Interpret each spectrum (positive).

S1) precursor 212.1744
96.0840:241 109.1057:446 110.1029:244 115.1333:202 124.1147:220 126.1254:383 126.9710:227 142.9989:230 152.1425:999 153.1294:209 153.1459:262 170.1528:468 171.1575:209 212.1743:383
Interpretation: Tentative composition C11H22N3O+. A better scan would help confirm this. Much of the strong signal is not assigned to this ion. RT = 222 s

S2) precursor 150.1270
90.9765:55 106.0646:50[C7H8N+ (C3H8 lost)] 107.0877:55 115.0565:60 116.0619:87 118.0631:129 119.0786:58 120.0788:180[C8H10N+ (C2H6 lost)] 121.0792:104 133.0819:56 134.0959:534[C9H12N+ (CH4 lost)] 135.1031:999 136.1074:167 150.1270:160[C10H16N+ precursor]
Interpretation: Ion formula C10H16N+; adduct and structure open. A better scan would help confirm this. Confidence 0.90. RT = 202 s

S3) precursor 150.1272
91.0506:60 93.0707:65[C7H9+ (C3H7N lost)] 103.0550:57 104.0453:67 119.0710:61 120.0821:141[C8H10N+ (C2H6 lost)] 121.0849:62 122.1009:67 134.0971:796[C9H12N+ (CH4 lost)] 134.9364:58 135.1035:999 136.1062:229 148.1093:55 150.1255:427[C10H16N+ precursor]
Interpretation: Tentative composition C10H16N+. A better scan would help confirm this. Confidence 0.78. RT = 173 s

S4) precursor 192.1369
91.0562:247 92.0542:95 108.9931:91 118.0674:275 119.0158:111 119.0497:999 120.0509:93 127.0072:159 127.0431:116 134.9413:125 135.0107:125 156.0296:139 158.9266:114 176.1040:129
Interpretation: Ion formula C12H18NO+; adduct and structure open. Much of the strong signal is not assigned to this ion. RT = 277 s

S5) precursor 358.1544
206.0070:50 208.0458:49 219.0910:49[C15H11N2+] 220.9655:51 247.0865:171[C16H11N2O+] 259.0855:999[C17H11N2O+ (C5H9NO lost)] 260.0926:240 276.1111:384[C17H14N3O+ (C5H6O lost)] 276.1525:54 277.1115:133 287.0991:50 290.1191:52[C19H16NO2+ (C3H4N2 lost)] 339.9023:68 350.8497:50
Interpretation: Tentative composition C22H20N3O2+. Confidence 0.58. RT = 284 s.
Candidates, with the chance of each: Cystodytin A, CC(C)=CC(=O)NCCC1=CC(=O)c2nccc3c2c1nc1ccccc13 as [M+H]+ 23%; CCC=CC(=O)NCCC1=CC(=O)c2nccc3c2c1nc1ccccc13 as [M+H]+ 20%; CC=C(C)C(=O)NCCC1=CC(=O)c2nccc3c2c1nc1ccccc13 as [M+H]+ 9%; CC(C)(O)CC(=O)NCCC1=CC(=O)c2nccc3c2c1nc1ccccc13 as [M+H-H2O]+ 3%; something else 45%

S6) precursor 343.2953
107.0487:110[C7H7O+] 119.0895:122 123.1163:131[C9H15+] 143.0849:112[C11H11+] 165.1650:177[C12H21+] 176.9844:117 177.9945:112 183.1728:275[C12H23O+] 184.9459:112 214.9310:130 223.0146:121 240.2328:999[C15H30NO+] 241.2348:217 281.1169:114
Interpretation: Tentative composition C19H39N2O3+. Confidence 0.84. RT = 304 s

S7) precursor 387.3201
97.0758:85[C5H9N2+] 98.0673:80 112.0759:78[C6H10NO+] 115.0867:999[C5H11N2O+] 116.0697:183[C5H10NO2+] 133.1005:147[C10H13+] 156.0645:80[C7H10NO3+] 158.0804:124[C7H12NO3+] 184.1163:69 188.9024:71 201.1520:69 290.0656:85 353.0759:69 387.3147:72
Interpretation: Tentative composition C21H43N2O4+. Confidence 0.58. RT = 330 s.
Candidates for C21H42N2O4 [M+H]+, with the chance of each: CCCCCCCCCCCCCC(O)CC(=O)NCCCC(N)C(=O)O (in silico) 15%; something else 85%

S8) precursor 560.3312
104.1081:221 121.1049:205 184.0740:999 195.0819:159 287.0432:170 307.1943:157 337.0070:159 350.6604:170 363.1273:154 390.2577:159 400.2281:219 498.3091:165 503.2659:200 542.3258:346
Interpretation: Tentative composition C28H51NO8P+. A better scan would help confirm this. RT = 308 s

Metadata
Organism listed for the study: Scleractinia
MS platform: maXis
Preparation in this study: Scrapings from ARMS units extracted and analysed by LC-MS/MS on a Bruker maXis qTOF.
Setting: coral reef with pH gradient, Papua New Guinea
Material: ARMS unit scrapings
Method: maXis qTOF LC-MS
Project: Papua New Guinea pH gradient ARMS
Keywords: marine, coral, ARMS
MassIVE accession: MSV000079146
